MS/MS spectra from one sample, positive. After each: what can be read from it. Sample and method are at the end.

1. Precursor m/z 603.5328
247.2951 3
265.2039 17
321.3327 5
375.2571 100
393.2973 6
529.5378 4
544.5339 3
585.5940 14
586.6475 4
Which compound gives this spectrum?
Ion formula probably C39H71O4+. Much of the strong signal is not assigned to this ion. Retention 18.1 min.

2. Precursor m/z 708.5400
183.9973 9
252.2016 7
259.2077 6
276.2579 11
366.2914 8
510.5382 64
516.5088 4
528.4977 100 C32H66NO4+
529.1664 4
530.5258 21 C36H68NO+
546.5093 39 C32H68NO5+
689.6870 6
690.6608 26
691.5569 5
What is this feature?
Tentatively the lipid HexCer 35:4;O2 (C41H73NO8, [M+H]+). A better scan would help confirm this. Confidence 0.59. Retention 17.8 min.

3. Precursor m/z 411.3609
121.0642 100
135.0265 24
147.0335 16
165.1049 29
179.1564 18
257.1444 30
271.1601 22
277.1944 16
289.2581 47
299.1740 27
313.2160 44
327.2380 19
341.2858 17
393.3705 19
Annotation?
Ion formula C29H47O+; adduct and structure open. A better scan would help confirm this. Much of the strong signal is not assigned to this ion. Retention 18.1 min.

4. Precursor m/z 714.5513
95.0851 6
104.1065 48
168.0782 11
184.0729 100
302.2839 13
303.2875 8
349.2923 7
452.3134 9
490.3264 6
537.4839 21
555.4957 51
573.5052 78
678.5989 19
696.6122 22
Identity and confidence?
Low-mass fragments fit 104.1065 C5H14NO+, 95.0851 C7H11+. Possible markers: 104.1065 (choline). No formula scored well. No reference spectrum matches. Retention 17.8 min.

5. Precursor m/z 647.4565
283.2053 18
339.2676 100
345.1609 11 C20H26O3P+
373.2285 21
381.3834 33
383.3988 32
401.2233 19 C24H34O3P+
479.2701 27 C30H40O3P+
507.3377 28
535.3333 76 C34H48O3P+
563.4007 58
591.3967 68 C38H56O3P+ (C4H8 lost)
619.4631 13
647.4600 29 precursor
Which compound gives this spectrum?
Ion formula probably C42H64O3P+. Class: Benzene and substituted derivatives. Confidence 0.59. Retention 18.0 min.
Structure candidates for C42H63O3P [M+H]+, most likely first: Irgafos 168, CC(C)(C)c1ccc(OP(Oc2ccc(C(C)(C)C)cc2C(C)(C)C)Oc2ccc(C(C)(C)C)cc2C(C)(C)C)c(C(C)(C)C)c1 (24%); tris(3,5-ditert-butylphenyl) phosphite, CC(C)(C)c1cc(OP(Oc2cc(C(C)(C)C)cc(C(C)(C)C)c2)Oc2cc(C(C)(C)C)cc(C(C)(C)C)c2)cc(C(C)(C)C)c1 (4%); other (72%)

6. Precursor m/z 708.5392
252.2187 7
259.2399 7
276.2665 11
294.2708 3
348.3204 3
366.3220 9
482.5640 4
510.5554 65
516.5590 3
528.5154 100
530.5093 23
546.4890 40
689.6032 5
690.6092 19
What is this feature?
Ion formula probably C41H74NO8+. A better scan would help confirm this. Retention 17.7 min.

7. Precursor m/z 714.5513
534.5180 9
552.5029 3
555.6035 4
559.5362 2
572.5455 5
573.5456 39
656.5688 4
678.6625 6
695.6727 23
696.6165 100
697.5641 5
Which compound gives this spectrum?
Ion formula probably C40H76NO9+. A better scan would help confirm this. Much of the strong signal is not assigned to this ion. Retention 17.8 min.

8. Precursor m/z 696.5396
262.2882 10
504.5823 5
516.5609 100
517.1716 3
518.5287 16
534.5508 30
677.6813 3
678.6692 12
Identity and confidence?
Likely inorganic or metal-containing ion. Confidence 0.80. Retention 17.6 min.

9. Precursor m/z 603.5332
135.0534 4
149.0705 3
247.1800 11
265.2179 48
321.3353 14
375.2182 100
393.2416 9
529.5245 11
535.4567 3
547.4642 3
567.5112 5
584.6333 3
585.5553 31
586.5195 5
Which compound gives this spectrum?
Ion formula probably C39H71O4+. A better scan would help confirm this. Much of the strong signal is not assigned to this ion. Retention 18.0 min.

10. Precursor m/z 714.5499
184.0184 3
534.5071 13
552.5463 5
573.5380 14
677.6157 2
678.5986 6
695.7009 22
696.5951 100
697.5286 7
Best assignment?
Ion formula probably C40H76NO9+. A better scan would help confirm this. Much of the strong signal is not assigned to this ion. Retention 17.7 min.

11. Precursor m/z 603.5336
135.0947 6
149.1527 5
163.1611 4
177.1615 4
247.1877 15
265.1949 100 C20H25+
266.1524 3
321.2693 39
529.4990 20 C36H65O2+ (C3H6O2 lost)
547.5524 5
567.4321 4
584.6924 6
585.5402 40
586.5211 4
What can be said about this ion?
Ion formula probably C39H71O4+. Retention 17.8 min.

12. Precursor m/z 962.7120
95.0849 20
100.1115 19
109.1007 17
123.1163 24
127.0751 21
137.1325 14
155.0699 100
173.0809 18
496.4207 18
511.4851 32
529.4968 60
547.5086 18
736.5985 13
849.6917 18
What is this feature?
Low-mass fragments fit 155.0699 C8H11O3+, 137.1325 C10H17+, 127.0751 C7H11O2+, 123.1163 C9H15+, 109.1007 C8H13+, 100.1115 C6H14N+, 95.0849 C7H11+. No formula scored well. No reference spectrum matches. Retention 17.7 min.

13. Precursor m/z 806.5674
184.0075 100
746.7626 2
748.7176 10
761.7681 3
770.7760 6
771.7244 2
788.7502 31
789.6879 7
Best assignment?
Ion formula probably C46H81NO8P+. A better scan would help confirm this. Retention 17.8 min.

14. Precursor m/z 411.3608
95.0850 7 C7H11+
97.0642 10 C6H9O+
97.1006 9 C7H13+
100.1116 11
109.0643 11 C7H9O+
109.1008 7 C8H13+
111.1163 9 C8H15+
121.0644 49 C8H9O+
123.1165 5 C9H15+
132.1379 44
147.0801 6 C10H11O+
161.0957 4 C11H13O+
393.3487 5 C29H45+ (H2O lost)
411.3607 100 precursor
Best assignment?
C29H47O+; most likely C29H46O as [M+H]+. No structure assigned. Confidence 0.82. Retention 18.4 min.
Structure candidates for C29H46O [M+H]+, most likely first: CCC(CCC(C)C1CCC2C3CC=C4CC(=O)C=CC4(C)C3CCC12C)C(C)C (48%); 5DFB5B8A-B23B-476A-A16D-E3081D5A7195, CCC(CCC(C)C1CCC2C3CCC4=CC=CC(=O)C4(C)C3CCC12C)C(C)C (5%); other (47%)

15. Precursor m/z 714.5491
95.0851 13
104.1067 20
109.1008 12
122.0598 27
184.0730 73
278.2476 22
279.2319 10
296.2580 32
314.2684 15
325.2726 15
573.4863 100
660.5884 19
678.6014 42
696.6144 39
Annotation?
Low-mass fragments fit 122.0598 C7H8NO+, 109.1008 C8H13+, 104.1067 C5H14NO+, 95.0851 C7H11+. Possible markers: 104.1067 (choline). No formula scored well. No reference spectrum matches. Retention 18.0 min.

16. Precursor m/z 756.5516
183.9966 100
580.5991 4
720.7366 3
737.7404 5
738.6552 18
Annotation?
Ion formula probably C42H79NO8P+. A better scan would help confirm this. Much of the strong signal is not assigned to this ion. Retention 17.6 min.

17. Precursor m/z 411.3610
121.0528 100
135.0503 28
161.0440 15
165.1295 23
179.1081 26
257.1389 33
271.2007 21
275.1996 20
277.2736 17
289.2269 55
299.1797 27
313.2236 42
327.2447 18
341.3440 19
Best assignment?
Ion formula C29H47O+; adduct and structure open. A better scan would help confirm this. Much of the strong signal is not assigned to this ion. Retention 18.2 min.

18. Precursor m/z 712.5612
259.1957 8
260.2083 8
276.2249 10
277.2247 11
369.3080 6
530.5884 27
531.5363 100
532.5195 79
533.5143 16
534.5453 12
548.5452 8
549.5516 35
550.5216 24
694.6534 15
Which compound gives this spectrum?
Ion formula probably C41H76NO8+. The selected precursor is its M+2 isotope peak. Confidence 0.55. Retention 18.6 min.

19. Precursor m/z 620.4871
356.2380 2
395.3647 4 C29H47+
435.4306 3
437.4953 3
467.4544 4
473.4266 4
491.4483 3
509.4643 2
548.4629 24 C34H62NO4+ (C3H4O2 lost)
566.4786 34 C34H64NO5+ (C3H2O lost)
584.4786 24
602.4539 100 C37H62O6+•
603.2179 5
Best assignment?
C37H66NO6+; most likely C37H65NO6 as [M+H]+. No structure assigned. A better scan would help confirm this. Confidence 0.91. Retention 18.3 min.

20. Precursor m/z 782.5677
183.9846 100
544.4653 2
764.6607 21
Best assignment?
Ion formula probably C44H81NO8P+. Much of the strong signal is not assigned to this ion. Retention 18.5 min.

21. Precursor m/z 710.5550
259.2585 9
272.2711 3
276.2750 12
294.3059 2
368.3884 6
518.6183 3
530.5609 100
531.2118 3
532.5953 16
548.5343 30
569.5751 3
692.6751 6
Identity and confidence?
Ion formula probably C41H76NO8+. A better scan would help confirm this. Retention 18.4 min.

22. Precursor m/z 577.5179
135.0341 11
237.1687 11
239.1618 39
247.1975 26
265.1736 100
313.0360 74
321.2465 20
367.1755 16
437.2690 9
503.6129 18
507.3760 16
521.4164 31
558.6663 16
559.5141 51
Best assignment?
Ion formula C37H69O4+; adduct and structure open. A better scan would help confirm this. Retention 17.8 min.

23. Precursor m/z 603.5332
95.0850 18 C7H11+
97.1006 11 C7H13+
109.1007 13 C8H13+
111.1163 7 C8H15+
121.1007 11 C9H13+
123.1164 7 C9H15+
135.1165 14 C10H15+
149.1321 7 C11H17+
163.1476 4 C12H19+
165.0212 7
247.2412 9 C18H31+
265.2518 27 C18H33O+
375.2554 31
603.5329 100 precursor
What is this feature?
Ion formula probably C39H71O4+. Confidence 0.52. Retention 18.0 min.

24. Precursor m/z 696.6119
250.2524 8 C17H32N+
252.2681 12 C17H34N+
262.2523 100 C18H32N+
264.2680 30 C18H34N+
265.2520 22 C18H33O+
280.2628 10 C18H34NO+
282.2785 58 C18H36NO+
300.2891 40 C18H38NO2+
351.3251 73 C23H43O2+
420.3463 11
516.4761 10
642.5825 8 C42H76NO3+ (3 H2O lost)
660.5909 74 C42H78NO4+ (2 H2O lost)
678.6014 83 C42H80NO5+ (H2O lost)
Which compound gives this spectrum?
Tentatively the lipid Cer 42:2;O5 (C42H81NO6, [M+H]+). Confidence 0.71. Retention 18.1 min.

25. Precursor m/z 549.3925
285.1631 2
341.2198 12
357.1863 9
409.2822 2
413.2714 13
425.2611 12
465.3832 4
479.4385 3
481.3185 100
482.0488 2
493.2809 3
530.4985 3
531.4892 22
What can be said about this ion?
Ion formula probably C36H53O4+. A better scan would help confirm this. Much of the strong signal is not assigned to this ion. Retention 18.4 min.

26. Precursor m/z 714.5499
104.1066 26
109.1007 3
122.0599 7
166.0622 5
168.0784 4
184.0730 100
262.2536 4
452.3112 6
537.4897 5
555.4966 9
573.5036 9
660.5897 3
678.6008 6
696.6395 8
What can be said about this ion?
Low-mass fragments fit 122.0599 C7H8NO+, 104.1066 C5H14NO+. Possible markers: 104.1066 (choline). No formula scored well. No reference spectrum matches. Retention 17.6 min.

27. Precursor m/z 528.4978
252.2682 7 C17H34N+
258.2421 5 C15H32NO2+
266.2836 3
270.2786 10 C17H36NO+
283.2625 100 C18H35O2+
284.2942 4 C18H38NO+
492.4760 6 C32H62NO2+ (2 H2O lost)
510.4872 47 C32H64NO3+ (H2O lost)
528.4978 14 precursor
Identity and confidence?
Tentatively the lipid Cer 32:0;O3 (C32H65NO4, [M+H]+). Confidence 0.62. Retention 18.3 min.

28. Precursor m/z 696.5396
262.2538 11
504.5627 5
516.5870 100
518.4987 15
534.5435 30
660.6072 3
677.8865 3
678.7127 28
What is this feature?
Ion formula probably C40H74NO8+. Much of the strong signal is not assigned to this ion. Retention 17.8 min.

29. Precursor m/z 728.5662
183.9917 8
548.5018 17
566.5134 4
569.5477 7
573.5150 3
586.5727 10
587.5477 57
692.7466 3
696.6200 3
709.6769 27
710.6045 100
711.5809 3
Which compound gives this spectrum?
Ion formula probably C41H78NO9+. A better scan would help confirm this. Much of the strong signal is not assigned to this ion. Retention 18.5 min.

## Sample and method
Source given for the study: soil microbial community
Instrument: LTQ Orbitrap Velos Pro
Time: 0 min after wet-up
Treatment: dry soil, no rewetting
Material: arid grassland soil
Method: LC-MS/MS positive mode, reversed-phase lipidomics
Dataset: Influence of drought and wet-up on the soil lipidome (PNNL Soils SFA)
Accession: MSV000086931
